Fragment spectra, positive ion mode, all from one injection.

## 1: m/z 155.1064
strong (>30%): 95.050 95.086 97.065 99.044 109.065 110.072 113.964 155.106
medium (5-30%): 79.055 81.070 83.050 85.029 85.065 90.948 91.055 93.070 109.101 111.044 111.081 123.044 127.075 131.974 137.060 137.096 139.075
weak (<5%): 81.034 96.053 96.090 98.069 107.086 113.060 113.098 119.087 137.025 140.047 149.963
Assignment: Likely formula C9H14O2 ([M+H]+, ion C9H15O2+). (p = 0.84). RT = 88 s.
Assigned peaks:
  79.055 C6H7+ (C3H8O2 lost)
  81.070 C6H9+ (C3H6O2 lost)
  83.050 C5H7O+ (C4H8O lost)
  85.029 C4H5O2+ (C5H10 lost)
  85.065 C5H9O+ (C4H6O lost)
  91.055 C7H7+ (C2H8O2 lost)
  93.070 C7H9+ (C2H6O2 lost)
  95.050 C6H7O+ (C3H8O lost)
  95.086 C7H11+ (C2H4O2 lost)
  97.065 C6H9O+ (C3H6O lost)
  99.044 C5H7O2+ (C4H8 lost)
  107.086 C8H11+ (CH4O2 lost)
  109.065 C7H9O+ (C2H6O lost)
  109.101 C8H13+ (CH2O2 lost)
  111.044 C6H7O2+ (C3H8 lost)
  111.081 C7H11O+ (C2H4O lost)
  113.060 C6H9O2+ (C3H6 lost)
  127.075 C7H11O2+ (C2H4 lost)
  137.096 C9H13O+ (H2O lost)
  139.075 C8H11O2+ (CH4 lost)
  155.106 C9H15O2+ precursor

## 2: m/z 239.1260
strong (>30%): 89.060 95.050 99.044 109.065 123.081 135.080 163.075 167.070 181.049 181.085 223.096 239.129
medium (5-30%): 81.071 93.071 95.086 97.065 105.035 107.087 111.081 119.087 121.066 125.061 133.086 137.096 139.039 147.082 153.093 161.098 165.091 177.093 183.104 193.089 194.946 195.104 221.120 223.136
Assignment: Fragments with one fitting formula: 139.039 C7H7O3+, 137.096 C9H13O+, 135.080 C9H11O+, 133.086 C6H13O3+, 111.081 C7H11O+, 99.044 C5H7O2+, 97.065 C6H9O+, 89.060 C4H9O2+. Possible markers: 133.086 (polyethylene glycol unit), 89.060 (polyethylene glycol unit). RT = 94 s

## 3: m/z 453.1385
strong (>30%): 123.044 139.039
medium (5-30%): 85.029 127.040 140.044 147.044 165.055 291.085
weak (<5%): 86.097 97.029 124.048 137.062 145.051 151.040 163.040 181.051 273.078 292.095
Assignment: [M+H]+ of C21H24O11; a weak lead is Catechin 7-O-glucopyranoside, OCC1OC(Oc2cc(O)c3c(c2)OC(c2ccc(O)c(O)c2)C(O)C3)C(O)C(O)C1O or something close to it. Class: Flavonoids. (p = 0.50). RT = 94 s.
Assigned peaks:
  85.029 C4H5O2+
  123.044 C7H7O2+
  139.039 C7H7O3+
  147.044 C9H7O2+
  165.055 C9H9O3+
Candidates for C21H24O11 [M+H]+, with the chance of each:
  Catechin 7-O-glucopyranoside, OCC1OC(Oc2cc(O)c3c(c2)OC(c2ccc(O)c(O)c2)C(O)C3)C(O)C(O)C1O, p=0.50
  Catechin-5-O-glucoside, OCC1OC(Oc2cc(O)cc3c2CC(O)C(c2ccc(O)c(O)c2)O3)C(O)C(O)C1O, p=0.17
  Catechin 4'-O-glucopyranoside, OCC1OC(Oc2ccc(C3Oc4cc(O)cc(O)c4CC3O)cc2O)C(O)C(O)C1O, p=0.07
  Catechin 3'-glucoside, OCC1OC(Oc2cc(C3Oc4cc(O)cc(O)c4CC3O)ccc2O)C(O)C(O)C1O, p=0.05
  none of these, p=0.21

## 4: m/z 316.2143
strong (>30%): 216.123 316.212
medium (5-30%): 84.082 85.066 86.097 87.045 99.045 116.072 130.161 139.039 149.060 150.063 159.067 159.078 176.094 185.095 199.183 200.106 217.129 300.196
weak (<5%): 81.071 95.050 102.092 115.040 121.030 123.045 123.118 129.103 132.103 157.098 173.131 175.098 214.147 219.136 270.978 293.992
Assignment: Fragments with one fitting formula: 159.067 C8H7N4+, 86.097 C5H12N+. Possible markers: 86.097 (leucine or isoleucine immonium). RT = 87 s

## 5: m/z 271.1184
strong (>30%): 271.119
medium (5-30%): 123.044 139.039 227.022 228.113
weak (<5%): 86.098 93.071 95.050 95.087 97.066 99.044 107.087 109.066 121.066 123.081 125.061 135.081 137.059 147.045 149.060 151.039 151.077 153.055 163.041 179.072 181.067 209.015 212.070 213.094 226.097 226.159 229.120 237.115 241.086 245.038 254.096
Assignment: Mass differences fit HNCO to 228.113, CH3NO to 226.097. Fragments with one fitting formula: 153.055 C8H9O3+, 139.039 C7H7O3+, 123.044 C7H7O2+, 99.044 C5H7O2+, 95.050 C6H7O+. RT = 99 s

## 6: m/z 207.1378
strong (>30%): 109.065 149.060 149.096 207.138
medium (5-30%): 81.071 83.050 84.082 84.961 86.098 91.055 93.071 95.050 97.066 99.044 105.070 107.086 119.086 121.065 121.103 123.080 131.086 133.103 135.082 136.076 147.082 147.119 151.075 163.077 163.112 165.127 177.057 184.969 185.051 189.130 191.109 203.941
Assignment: Mass differences fit C2H2O to 165.127, C4H8 to 151.075. Fragments with one fitting formula: 165.127 C11H17O+, 163.112 C11H15O+, 149.096 C10H13O+, 136.076 C8H10NO+, 121.065 C8H9O+, 119.086 C9H11+, 109.065 C7H9O+, 107.086 C8H11+, 105.070 C8H9+, 99.044 C5H7O2+, 95.050 C6H7O+, 93.071 C7H9+. Possible markers: 136.076 (tyrosine immonium). RT = 89 s

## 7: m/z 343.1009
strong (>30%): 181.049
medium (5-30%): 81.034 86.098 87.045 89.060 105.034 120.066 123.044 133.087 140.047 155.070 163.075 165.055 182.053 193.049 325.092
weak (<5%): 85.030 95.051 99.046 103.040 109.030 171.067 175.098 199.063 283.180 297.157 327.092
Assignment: [M+H-H2O]+ of C15H20O10; a weak lead is COc1cc(C(=O)OCC2OC(O)C(O)C(O)C2O)cc(OC)c1O or something close to it. (p = 0.53). RT = 92 s.
Assigned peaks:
  81.034 C5H5O+
  87.045 C4H7O2+
  89.060 C4H9O2+
  105.034 C7H5O+
  123.044 C7H7O2+
  155.070 C8H11O3+
  163.075 C10H11O2+
  165.055 C9H9O3+
  181.049 C9H9O4+
  193.049 C10H9O4+
  325.092 C15H17O8+ (H2O lost)
Candidates, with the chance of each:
  COc1cc(C(=O)OCC2OC(O)C(O)C(O)C2O)cc(OC)c1O as [M+H-H2O]+, p=0.53
  Benzoic acid + 1O, 2MeO, O-Hex, COc1cc(C(=O)OC2OC(CO)C(O)C(O)C2O)cc(OC)c1O as [M+H-H2O]+, p=0.09
  COc1cc2cc(OC)c1OC1OC(COC2=O)C(O)C(O)C1O as [M+H]+, p=0.03
  none of these, p=0.35

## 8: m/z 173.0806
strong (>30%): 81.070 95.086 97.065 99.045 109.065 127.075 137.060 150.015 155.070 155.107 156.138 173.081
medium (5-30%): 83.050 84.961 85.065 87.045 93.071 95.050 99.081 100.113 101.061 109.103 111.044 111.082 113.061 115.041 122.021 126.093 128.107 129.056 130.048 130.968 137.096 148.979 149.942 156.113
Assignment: Ion formula C8H13O4+; adduct and structure open. (p = 1.00). RT = 90 s.
Assigned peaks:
  81.070 C6H9+ (C2H4O4 lost)
  83.050 C5H7O+ (C3H6O3 lost)
  85.065 C5H9O+ (C3H4O3 lost)
  95.050 C6H7O+ (C2H6O3 lost)
  95.086 C7H11+ (CH2O4 lost)
  97.065 C6H9O+ (C2H4O3 lost)
  99.045 C5H7O2+ (C3H6O2 lost)
  99.081 C6H11O+ (C2H2O3 lost)
  109.065 C7H9O+ (CH2O2 + H2O lost)
  111.044 C6H7O2+ (C2H6O2 lost)
  127.075 C7H11O2+ (CH2O2 lost)
  137.060 C8H9O2+ (2 H2O lost)
  155.070 C8H11O3+ (H2O lost)
  173.081 C8H13O4+ precursor

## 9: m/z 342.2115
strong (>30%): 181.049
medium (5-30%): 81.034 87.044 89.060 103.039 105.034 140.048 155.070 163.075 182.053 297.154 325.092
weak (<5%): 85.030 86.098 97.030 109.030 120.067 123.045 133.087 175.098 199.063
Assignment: Tentative composition C14H32NO8+. (p = 0.67). RT = 91 s.
Assigned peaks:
  81.034 C5H5O+
  87.044 C4H7O2+
  89.060 C4H9O2+
  103.039 C4H7O3+
  105.034 C7H5O+
  155.070 C8H11O3+
  163.075 C10H11O2+
  181.049 C9H9O4+
  297.154 C12H25O8+ (C2H7N lost)

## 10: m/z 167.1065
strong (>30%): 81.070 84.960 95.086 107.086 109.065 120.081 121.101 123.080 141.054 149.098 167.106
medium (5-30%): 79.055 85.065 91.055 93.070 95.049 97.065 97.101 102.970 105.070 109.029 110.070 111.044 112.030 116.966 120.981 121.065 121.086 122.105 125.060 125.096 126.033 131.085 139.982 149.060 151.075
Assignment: Mass differences fit 2 H2O to 131.085, C3H6 to 125.060, CH2O2 to 121.101, C2H4O2 to 107.086. Fragments with one fitting formula: 125.060 C7H9O2+, 121.101 C9H13+, 121.065 C8H9O+, 120.081 C8H10N+, 111.044 C6H7O2+, 109.065 C7H9O+, 109.029 C6H5O2+, 107.086 C8H11+, 105.070 C8H9+, 97.101 C7H13+, 97.065 C6H9O+, 95.086 C7H11+, 95.049 C6H7O+, 93.070 C7H9+, 91.055 C7H7+, 85.065 C5H9O+, 81.070 C6H9+, 79.055 C6H7+. Possible markers: 120.081 (phenylalanine immonium). RT = 86 s

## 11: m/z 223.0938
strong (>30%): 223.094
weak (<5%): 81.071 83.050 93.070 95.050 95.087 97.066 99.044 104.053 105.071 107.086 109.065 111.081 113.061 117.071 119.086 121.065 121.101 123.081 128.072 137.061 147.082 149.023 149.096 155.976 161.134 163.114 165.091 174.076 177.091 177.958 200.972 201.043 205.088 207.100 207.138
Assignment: Tentative composition C10H16NaO4+. RT = 90 s

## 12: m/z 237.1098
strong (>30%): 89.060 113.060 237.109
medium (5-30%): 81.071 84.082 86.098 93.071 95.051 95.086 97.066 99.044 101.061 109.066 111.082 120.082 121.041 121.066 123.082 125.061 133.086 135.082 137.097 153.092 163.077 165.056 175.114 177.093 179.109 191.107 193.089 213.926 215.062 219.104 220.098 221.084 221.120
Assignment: Fragments with one fitting formula: 133.086 C6H13O3+, 113.060 C6H9O2+, 99.044 C5H7O2+, 89.060 C4H9O2+. Possible markers: 133.086 (polyethylene glycol unit), 89.060 (polyethylene glycol unit). RT = 94 s

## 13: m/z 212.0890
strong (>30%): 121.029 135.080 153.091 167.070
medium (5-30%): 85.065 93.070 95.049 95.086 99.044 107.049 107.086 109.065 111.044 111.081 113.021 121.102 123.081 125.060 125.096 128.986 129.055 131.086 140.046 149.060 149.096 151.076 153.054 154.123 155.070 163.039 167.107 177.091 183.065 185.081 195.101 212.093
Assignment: Tentative composition C8H15NNaO4+. (p = 0.56). RT = 100 s.
Assigned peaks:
  85.065 C5H9O+
  93.070 C7H9+
  95.049 C6H7O+
  95.086 C7H11+
  99.044 C5H7O2+
  107.049 C7H7O+
  107.086 C8H11+
  109.065 C7H9O+
  111.044 C6H7O2+
  111.081 C7H11O+
  113.021 C3H6NaO3+ (C5H9NO lost)
  121.029 C7H5O2+ (CH10NNaO2 lost)
  125.060 C7H9O2+ (CH6NNaO2 lost)
  129.055 C6H9O3+ (C2H6NNaO lost)
  153.054 C8H9O3+ (H6NNaO lost)
  155.070 C8H11O3+ (H4NNaO lost)
Candidates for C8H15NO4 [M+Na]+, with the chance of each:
  N-Lactoyl-valine (N-Lac-Val), CC(O)C(=O)NC(C(=O)O)C(C)C, p=0.17
  none of these, p=0.83

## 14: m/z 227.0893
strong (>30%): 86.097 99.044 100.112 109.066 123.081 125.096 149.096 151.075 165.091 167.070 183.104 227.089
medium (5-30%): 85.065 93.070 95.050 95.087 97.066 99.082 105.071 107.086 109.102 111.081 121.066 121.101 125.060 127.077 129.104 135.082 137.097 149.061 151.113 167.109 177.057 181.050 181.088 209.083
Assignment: Fragments with one fitting formula: 149.096 C10H13O+, 111.081 C7H11O+, 99.044 C5H7O2+, 85.065 C5H9O+. RT = 91 s

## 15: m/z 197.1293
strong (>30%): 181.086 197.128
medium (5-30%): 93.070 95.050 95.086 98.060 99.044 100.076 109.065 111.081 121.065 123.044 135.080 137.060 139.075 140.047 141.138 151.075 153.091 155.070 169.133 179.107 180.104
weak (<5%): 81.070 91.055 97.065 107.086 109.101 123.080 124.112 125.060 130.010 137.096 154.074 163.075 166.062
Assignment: Tentative composition C10H17N2O2+. (p = 0.83). RT = 92 s.
Assigned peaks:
  81.070 C6H9+
  91.055 C7H7+
  93.070 C7H9+
  95.050 C6H7O+
  95.086 C7H11+
  97.065 C6H9O+
  98.060 C5H8NO+ (C5H9NO lost)
  99.044 C5H7O2+ (C5H10N2 lost)
  100.076 C5H10NO+ (C5H7NO lost)
  107.086 C8H11+ (C2H6N2O2 lost)
  109.065 C7H9O+ (C3H8N2O lost)
  109.101 C8H13+ (C2H4N2O2 lost)
  111.081 C7H11O+ (C3H6N2O lost)
  121.065 C8H9O+ (C2H8N2O lost)
  123.044 C7H7O2+ (C3H10N2 lost)
  124.112 C8H14N+ (C2H3NO2 lost)
  125.060 C7H9O2+ (C3H8N2 lost)
  135.080 C9H11O+ (CH6N2O lost)
  137.060 C8H9O2+ (C2H8N2 lost)
  137.096 C9H13O+ (CH4N2O lost)
  139.075 C8H11O2+ (C2H6N2 lost)
  141.138 C8H17N2+ (C2O2 lost)
  151.075 C9H11O2+ (CH6N2 lost)
  153.091 C9H13O2+ (CH4N2 lost)
  169.133 C9H17N2O+ (CO lost)
  197.128 C10H17N2O2+ precursor

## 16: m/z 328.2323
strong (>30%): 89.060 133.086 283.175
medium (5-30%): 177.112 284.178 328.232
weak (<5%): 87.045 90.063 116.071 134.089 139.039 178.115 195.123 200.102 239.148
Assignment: [M+NH4]+ of C14H30O7; best candidate, uncertain: CCOCCOCCOCCOCCOCCOCCO. Class: Organooxygen compounds. (p = 0.62). RT = 97 s.
Assigned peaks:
  89.060 C4H9O2+
  133.086 C6H13O3+
  177.112 C8H17O4+
  195.123 C8H19O5+
  239.148 C10H23O6+ (C4H11NO lost)
  283.175 C12H27O7+ (C2H7N lost)
  328.232 C14H34NO7+ precursor
Candidates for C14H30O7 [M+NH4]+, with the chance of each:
  CCOCCOCCOCCOCCOCCOCCO, p=0.62
  none of these, p=0.38

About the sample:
Source: Homo sapiens
Mass spectrometer: Q Exactive
Preparation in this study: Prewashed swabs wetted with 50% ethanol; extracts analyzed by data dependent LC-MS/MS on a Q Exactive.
Extract: 50% ethanol swab
Material: skin and surface swab
Title: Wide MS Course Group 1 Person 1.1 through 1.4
